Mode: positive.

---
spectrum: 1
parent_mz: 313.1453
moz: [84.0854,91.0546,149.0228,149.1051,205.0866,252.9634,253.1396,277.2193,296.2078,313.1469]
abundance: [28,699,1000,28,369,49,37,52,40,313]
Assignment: Likely Benzyl butyl phthalate, CCCCOC(=O)c1ccccc1C(=O)OCc1ccccc1 or a close isomer (C19H20O4, [M+H]+). Class: Benzene and substituted derivatives. Confidence 0.80. Elutes at 454 s.
Peaks:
91.0546 C7H7+
149.0228 C8H5O3+
205.0866 C12H13O3+
313.1469 C19H21O4+ precursor
Candidates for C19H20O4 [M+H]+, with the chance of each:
Benzyl butyl phthalate, CCCCOC(=O)c1ccccc1C(=O)OCc1ccccc1 (45%)
not listed (55%)

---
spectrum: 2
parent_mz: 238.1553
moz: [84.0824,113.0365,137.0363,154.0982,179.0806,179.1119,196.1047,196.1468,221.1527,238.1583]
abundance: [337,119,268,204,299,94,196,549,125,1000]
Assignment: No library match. No confident formula. Elutes at 303 s.

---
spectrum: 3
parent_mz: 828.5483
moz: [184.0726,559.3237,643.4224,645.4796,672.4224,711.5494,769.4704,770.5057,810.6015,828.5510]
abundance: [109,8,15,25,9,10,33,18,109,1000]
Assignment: Best ion formula, uncertain: C48H79NO8P+. Elutes at 326 s.

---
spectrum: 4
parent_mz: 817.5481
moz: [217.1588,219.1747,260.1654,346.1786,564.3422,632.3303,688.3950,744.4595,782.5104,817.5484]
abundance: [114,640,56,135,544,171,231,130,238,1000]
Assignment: Ion C48H73N4O7+, likely [M+NH4]+ of C48H69N3O7; structure open. Class: Benzene and substituted derivatives. Confidence 0.74. Elutes at 314 s.
Peaks:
217.1588 C15H21O+
219.1747 C15H23O+
260.1654 C16H22NO2+
564.3422 C33H46N3O5+
632.3303 C36H46N3O7+
688.3950 C40H54N3O7+
744.4595 C44H62N3O7+ (loss of C4H11N)
782.5104 C48H68N3O6+ (loss of H2O + NH3)
817.5484 C48H73N4O7+ precursor
Candidates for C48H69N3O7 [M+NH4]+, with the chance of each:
CC(C)(C)c1cc(Cn2c(=O)n(Cc3cc(C(C)(C)C)c(O)c(C(C)(C)C)c3)c(=O)n(C(O)c3cc(C(C)(C)C)c(O)c(C(C)(C)C)c3)c2=O)cc(C(C)(C)C)c1O (in silico) (12%)
CC(C)(C)c1cc(Cn2c(=O)n(Cc3cc(C(C)(C)C)c(O)c(C(C)(C)C)c3)c(=O)n(Cc3cc(C(C)(C)C)c(O)c(C(C)(C)CO)c3)c2=O)cc(C(C)(C)C)c1O (in silico) (4%)
not listed (84%)

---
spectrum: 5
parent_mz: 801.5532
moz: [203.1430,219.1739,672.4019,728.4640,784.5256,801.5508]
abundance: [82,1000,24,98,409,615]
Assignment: Tentatively Irganox 3114, CC(C)(C)c1cc(Cn2c(=O)n(Cc3cc(C(C)(C)C)c(O)c(C(C)(C)C)c3)c(=O)n(Cc3cc(C(C)(C)C)c(O)c(C(C)(C)C)c3)c2=O)cc(C(C)(C)C)c1O (C48H69N3O6, [M+NH4]+). Class: Benzene and substituted derivatives. Confidence 0.66. Elutes at 332 s.
Peaks:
203.1430 C14H19O+
219.1739 C15H23O+
728.4640 C44H62N3O6+ (loss of C4H11N)
784.5256 C48H70N3O6+ (loss of NH3)
801.5508 C48H73N4O6+ precursor
Candidates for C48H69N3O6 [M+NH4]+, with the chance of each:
Irganox 3114, CC(C)(C)c1cc(Cn2c(=O)n(Cc3cc(C(C)(C)C)c(O)c(C(C)(C)C)c3)c(=O)n(Cc3cc(C(C)(C)C)c(O)c(C(C)(C)C)c3)c2=O)cc(C(C)(C)C)c1O (66%)
not listed (34%)

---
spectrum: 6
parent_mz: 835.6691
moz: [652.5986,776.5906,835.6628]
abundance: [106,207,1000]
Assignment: [M+Na]+ of SM 42:2;O2, C47H93N2O6P. Confidence 0.95. Elutes at 463 s.
Peaks:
776.5906 C44H84NNaO6P+ (loss of C3H9N)
835.6628 C47H93N2NaO6P+ precursor

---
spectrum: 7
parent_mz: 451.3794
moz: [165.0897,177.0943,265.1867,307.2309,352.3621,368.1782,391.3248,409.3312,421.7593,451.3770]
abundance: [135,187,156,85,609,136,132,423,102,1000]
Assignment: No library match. No confident formula. Mass differences fit C3H6 to 409.3312. Elutes at 331 s.

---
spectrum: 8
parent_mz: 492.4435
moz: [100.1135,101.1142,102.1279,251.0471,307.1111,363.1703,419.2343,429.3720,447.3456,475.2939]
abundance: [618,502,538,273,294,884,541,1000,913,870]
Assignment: Best ion formula, uncertain: C31H58NO3+. This scan alone may not settle the call. Elutes at 326 s.

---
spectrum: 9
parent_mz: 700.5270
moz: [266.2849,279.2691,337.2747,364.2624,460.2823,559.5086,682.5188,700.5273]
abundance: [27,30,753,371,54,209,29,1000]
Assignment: A weak lead: PE O-34:3, C39H74NO7P, [M+H]+. Confidence 0.58. Elutes at 401 s.
Peaks:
337.2747 C21H37O3+
460.2823 C23H43NO6P+
559.5086 C37H67O3+
700.5273 C39H75NO7P+ precursor

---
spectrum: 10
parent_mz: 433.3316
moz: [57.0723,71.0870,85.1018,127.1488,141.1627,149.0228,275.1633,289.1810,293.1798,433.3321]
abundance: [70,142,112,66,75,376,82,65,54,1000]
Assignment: Ion C27H45O4+, likely [M+H]+ of C27H44O4; structure open. Class: Benzene and substituted derivatives. Confidence 1.00. Elutes at 301 s.
Peaks:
85.1018 C6H13+
127.1488 C9H19+
149.0228 C8H5O3+
275.1633 C17H23O3+
289.1810 C18H25O3+
433.3321 C27H45O4+ precursor
Candidates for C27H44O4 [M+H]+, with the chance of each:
2-O-decyl 1-O-nonyl benzene-1,2-dicarboxylate, CCCCCCCCCCOC(=O)c1ccccc1C(=O)OCCCCCCCCC (30%)
CC(C)CCCCCCCOC(=O)c1ccccc1C(=O)OCCCCCCC(C)C (3%)
CC(CCCOC(=O)c1ccccc1C(=O)OCCC(C)CC(C)(C)C)CC(C)(C)C (in silico) (3%)
not listed (64%)

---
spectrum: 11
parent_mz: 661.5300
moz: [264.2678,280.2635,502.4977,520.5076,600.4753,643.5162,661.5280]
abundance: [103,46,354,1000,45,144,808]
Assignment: Probably PE-Cer 34:1;O2, C36H73N2O6P, as [M+H]+. Confidence 0.73. Elutes at 355 s.
Peaks:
264.2678 C18H34N+
280.2635 C18H34NO+
502.4977 C34H64NO+
520.5076 C34H66NO2+
600.4753 C34H67NO5P+ (loss of C2H7NO)
643.5162 C36H72N2O5P+ (loss of H2O)
661.5280 C36H74N2O6P+ precursor

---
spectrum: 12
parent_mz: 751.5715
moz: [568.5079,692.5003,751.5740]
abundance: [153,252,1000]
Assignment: [M+Na]+ of SM 36:2;O2, C41H81N2O6P. Confidence 0.96. Elutes at 360 s.
Peaks:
692.5003 C38H72NNaO6P+ (loss of C3H9N)
751.5740 C41H81N2NaO6P+ precursor

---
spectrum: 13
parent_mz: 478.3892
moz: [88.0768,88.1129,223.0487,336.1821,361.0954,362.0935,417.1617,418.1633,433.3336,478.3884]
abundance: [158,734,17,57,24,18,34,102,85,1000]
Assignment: Best ion formula, uncertain: C29H52NO4+. Class: Steroids and steroid derivatives. This scan alone may not settle the call. Confidence 0.82. Elutes at 301 s.
Peaks:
88.0768 C4H10NO+
88.1129 C5H14N+
433.3336 C27H45O4+ (loss of C2H7N)
478.3884 C29H52NO4+ precursor

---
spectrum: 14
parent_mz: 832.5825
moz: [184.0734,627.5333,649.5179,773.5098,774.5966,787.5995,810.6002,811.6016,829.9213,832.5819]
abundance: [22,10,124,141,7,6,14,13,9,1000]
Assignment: Ion C46H84NNaO8P+, likely [M+Na]+ of C46H84NO8P; structure open. Class: Glycerophospholipids. Confidence 0.79. Elutes at 412 s.
Peaks:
773.5098 C43H75NaO8P+ (loss of C3H9N)
832.5819 C46H84NNaO8P+ precursor

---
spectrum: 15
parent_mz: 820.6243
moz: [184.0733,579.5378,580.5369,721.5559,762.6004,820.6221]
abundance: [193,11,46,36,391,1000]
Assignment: Best ion formula, uncertain: C48H87NO7P+. Elutes at 434 s.

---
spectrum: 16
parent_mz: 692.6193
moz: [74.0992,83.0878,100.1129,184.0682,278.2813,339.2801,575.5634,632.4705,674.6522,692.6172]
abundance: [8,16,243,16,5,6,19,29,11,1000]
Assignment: Best ion formula, uncertain: C43H82NO5+. This scan alone may not settle the call. Confidence 0.74. Elutes at 454 s.
Peaks:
100.1129 C6H14N+
692.6172 C43H82NO5+ precursor

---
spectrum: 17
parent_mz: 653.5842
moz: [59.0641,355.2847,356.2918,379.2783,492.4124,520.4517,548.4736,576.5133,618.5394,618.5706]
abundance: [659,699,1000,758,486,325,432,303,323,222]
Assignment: Best ion formula, uncertain: C39H77N2O5+. This scan alone may not settle the call. Elutes at 478 s.

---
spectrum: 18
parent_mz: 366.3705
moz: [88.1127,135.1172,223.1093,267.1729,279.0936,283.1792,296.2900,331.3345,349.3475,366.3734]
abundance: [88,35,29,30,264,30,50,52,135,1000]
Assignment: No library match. No confident formula. Mass differences fit H2O + NH3 to 331.3345. Small ions: 135.1172 C10H15+, 88.1127 C5H14N+. Elutes at 321 s.

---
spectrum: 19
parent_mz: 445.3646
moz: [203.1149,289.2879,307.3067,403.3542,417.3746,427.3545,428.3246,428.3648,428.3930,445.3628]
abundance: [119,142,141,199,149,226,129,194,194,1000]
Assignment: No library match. No confident formula. Mass differences fit H2O to 427.3545, C2H2O to 403.3542. Elutes at 314 s.

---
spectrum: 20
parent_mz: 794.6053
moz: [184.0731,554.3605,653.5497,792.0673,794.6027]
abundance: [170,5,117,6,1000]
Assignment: Ion C46H85NO7P+, likely [M+H]+ of C46H84NO7P; structure open. Class: Glycerophospholipids. Confidence 0.81. Elutes at 422 s.
Peaks:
184.0731 C5H15NO4P+
794.6027 C46H85NO7P+ precursor

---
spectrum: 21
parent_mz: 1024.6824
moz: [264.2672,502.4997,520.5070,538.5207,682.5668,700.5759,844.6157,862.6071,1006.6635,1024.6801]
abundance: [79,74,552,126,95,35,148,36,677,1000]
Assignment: Tentatively iGb3Cer d18:1/16:0, CCCCCCCCCCCCCC=CC(O)C(COC1OC(CO)C(OC2OC(CO)C(O)C(OC3OC(CO)C(O)C(O)C3O)C2O)C(O)C1O)NC(=O)CCCCCCCCCCCCCCC or a related isomer (C52H97NO18, [M+H]+). Class: Sphingolipids. Confidence 0.53. Elutes at 338 s.
Peaks:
502.4997 C34H64NO+
700.5759 C40H78NO8+
844.6157 C46H86NO12+
1006.6635 C52H96NO17+ (loss of H2O)
1024.6801 C52H98NO18+ precursor
Candidates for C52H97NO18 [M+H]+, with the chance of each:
CCCCCCCCCCCCCC=CC(O)C(COC1OC(CO)C(OC2OC(CO)C(OC3OC(CO)C(O)C(O)C3O)C(O)C2O)C(O)C1O)NC(=O)CCCCCCCCCCCCCCC (27%)
iGb3Cer d18:1/16:0, CCCCCCCCCCCCCC=CC(O)C(COC1OC(CO)C(OC2OC(CO)C(O)C(OC3OC(CO)C(O)C(O)C3O)C2O)C(O)C1O)NC(=O)CCCCCCCCCCCCCCC (7%)
CCCCCCCCCCCCCC=CC(O)C(COC1OC(COC2OC(COC3OC(CO)C(O)C(O)C3O)C(O)C(O)C2O)C(O)C(O)C1O)NC(=O)CCCCCCCCCCCCCCC (4%)
not listed (62%)

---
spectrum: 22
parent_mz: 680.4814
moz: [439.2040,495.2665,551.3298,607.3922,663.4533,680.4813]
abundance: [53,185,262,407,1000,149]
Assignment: [M+NH4]+ of C42H63O4P, probably Tris(2,4-di-tert-butylphenyl)phosphate, CC(C)(C)c1ccc(OP(=O)(Oc2ccc(C(C)(C)C)cc2C(C)(C)C)Oc2ccc(C(C)(C)C)cc2C(C)(C)C)c(C(C)(C)C)c1. Class: Organic phosphoric acids and derivatives. Confidence 0.73. Elutes at 451 s.
Peaks:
439.2040 C26H32O4P+
495.2665 C30H40O4P+
551.3298 C34H48O4P+
607.3922 C38H56O4P+ (loss of C4H11N)
663.4533 C42H64O4P+ (loss of NH3)
680.4813 C42H67NO4P+ precursor
Candidates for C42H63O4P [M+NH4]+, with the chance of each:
Tris(2,4-di-tert-butylphenyl)phosphate, CC(C)(C)c1ccc(OP(=O)(Oc2ccc(C(C)(C)C)cc2C(C)(C)C)Oc2ccc(C(C)(C)C)cc2C(C)(C)C)c(C(C)(C)C)c1 (73%)
tris(3,5-ditert-butylphenyl) phosphate, CC(C)(C)c1cc(OP(=O)(Oc2cc(C(C)(C)C)cc(C(C)(C)C)c2)Oc2cc(C(C)(C)C)cc(C(C)(C)C)c2)cc(C(C)(C)C)c1 (4%)
not listed (23%)

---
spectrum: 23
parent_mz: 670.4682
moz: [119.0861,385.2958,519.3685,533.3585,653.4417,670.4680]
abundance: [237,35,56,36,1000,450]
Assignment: Ion C40H64NO7+, likely [M+NH4]+ of C40H60O7; structure open. Confidence 0.78. Elutes at 319 s.
Peaks:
119.0861 C9H11+
519.3685 C31H51O6+
653.4417 C40H61O7+ (loss of NH3)
670.4680 C40H64NO7+ precursor
Candidates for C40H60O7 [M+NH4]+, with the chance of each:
CCCCCCCCCCCCCCCCCC(=O)OCC(O)C1OC(c2ccc(C)cc2)OC2COC(c3ccc(C)cc3)OC21 (30%)
CCCCCCCCCCCCCCCCCC(=O)OCC(O)C1OC(c2ccc(C)c(C)c2)OC2COC(c3ccccc3)OC21 (in silico) (3%)
CCCCCCCCCCCCCCCC(=O)OCC(O)C1OC(c2ccc(CC)cc2)OC2COC(c3ccc(CC)cc3)OC21 (in silico) (3%)
not listed (64%)

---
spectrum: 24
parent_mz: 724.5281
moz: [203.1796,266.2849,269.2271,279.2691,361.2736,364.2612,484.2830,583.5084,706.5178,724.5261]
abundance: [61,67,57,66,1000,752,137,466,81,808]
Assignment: A weak lead: PE O-36:5, C41H74NO7P, [M+H]+. Confidence 0.59. Elutes at 398 s.
Peaks:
203.1796 C15H23+
266.2849 C18H36N+
269.2271 C20H29+
279.2691 C19H35O+
361.2736 C23H37O3+
364.2612 C18H39NO4P+
484.2830 C25H43NO6P+
583.5084 C39H67O3+
706.5178 C41H73NO6P+ (loss of H2O)
724.5261 C41H75NO7P+ precursor

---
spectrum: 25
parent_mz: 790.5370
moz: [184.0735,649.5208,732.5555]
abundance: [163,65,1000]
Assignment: Best ion formula, uncertain: C43H78NNaO8P+. This scan alone may not settle the call. Elutes at 361 s.

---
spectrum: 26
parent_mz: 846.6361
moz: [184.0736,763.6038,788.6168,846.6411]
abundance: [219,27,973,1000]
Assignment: Best ion formula, uncertain: C50H89NO7P+. This scan alone may not settle the call. Elutes at 435 s.

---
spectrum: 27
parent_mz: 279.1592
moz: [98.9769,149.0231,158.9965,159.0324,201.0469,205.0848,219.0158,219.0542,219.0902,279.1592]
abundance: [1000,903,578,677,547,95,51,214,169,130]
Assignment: Likely calcium adduct ion: CaC10H27N2O4+. Confidence 0.73. Elutes at 461 s.

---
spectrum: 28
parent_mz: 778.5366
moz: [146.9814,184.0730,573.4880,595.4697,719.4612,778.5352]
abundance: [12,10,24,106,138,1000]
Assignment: Best ion formula, uncertain: C42H78NNaO8P+. Class: Glycerophospholipids. Confidence 0.51. Elutes at 345 s.
Peaks:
146.9814 C2H5NaO4P+
719.4612 C39H69NaO8P+ (loss of C3H9N)
778.5352 C42H78NNaO8P+ precursor

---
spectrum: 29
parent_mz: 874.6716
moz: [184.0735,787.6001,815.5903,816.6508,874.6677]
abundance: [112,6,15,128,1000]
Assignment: Best ion formula, uncertain: C52H93NO7P+. Elutes at 476 s.

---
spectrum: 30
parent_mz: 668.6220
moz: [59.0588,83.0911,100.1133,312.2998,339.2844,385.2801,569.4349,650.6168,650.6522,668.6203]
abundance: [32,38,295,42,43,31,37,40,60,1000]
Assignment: Best ion formula, uncertain: C41H82NO5+. This scan alone may not settle the call. Elutes at 470 s.

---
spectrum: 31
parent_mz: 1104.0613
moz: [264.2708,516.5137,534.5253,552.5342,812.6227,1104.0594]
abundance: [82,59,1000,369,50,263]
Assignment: Best ion formula, uncertain: C70H139N2O6+. Some main peaks are unassigned, so the spectrum may be mixed. Elutes at 427 s.

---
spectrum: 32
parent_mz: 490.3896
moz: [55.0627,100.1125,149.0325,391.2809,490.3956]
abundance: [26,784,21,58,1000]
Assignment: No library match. Formula candidates: C30H52NO4+ (score 0.55, explains 61%). The first would be C30H51NO4 as [M+H]+. Small ions: 100.1125 C6H14N+. Elutes at 420 s.

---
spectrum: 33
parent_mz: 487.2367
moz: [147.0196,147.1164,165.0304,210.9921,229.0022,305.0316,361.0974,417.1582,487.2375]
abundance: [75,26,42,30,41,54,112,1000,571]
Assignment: Ion C24H41O6P2+, likely [M+H]+ of C24H40O6P2; structure open. Confidence 0.78. Elutes at 303 s.
Peaks:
229.0022 C5H11O6P2+
361.0974 C15H23O6P2+
417.1582 C19H31O6P2+ (loss of C5H10)
487.2375 C24H41O6P2+ precursor
Candidates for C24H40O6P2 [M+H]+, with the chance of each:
CC(C)(C)COP1OCC2(CO1)COP(Oc1ccc(C(C)(C)C)cc1C(C)(C)C)OC2 (in silico) (20%)
not listed (80%)

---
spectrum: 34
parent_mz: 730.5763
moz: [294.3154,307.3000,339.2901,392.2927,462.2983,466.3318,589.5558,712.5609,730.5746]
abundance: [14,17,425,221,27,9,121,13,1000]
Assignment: A weak lead: PE O-36:2, C41H80NO7P, [M+H]+. Confidence 0.55. Elutes at 462 s.
Peaks:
339.2901 C21H39O3+
392.2927 C20H43NO4P+
462.2983 C23H45NO6P+
589.5558 C39H73O3+
730.5746 C41H81NO7P+ precursor

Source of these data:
Run type: pooled QC
Method: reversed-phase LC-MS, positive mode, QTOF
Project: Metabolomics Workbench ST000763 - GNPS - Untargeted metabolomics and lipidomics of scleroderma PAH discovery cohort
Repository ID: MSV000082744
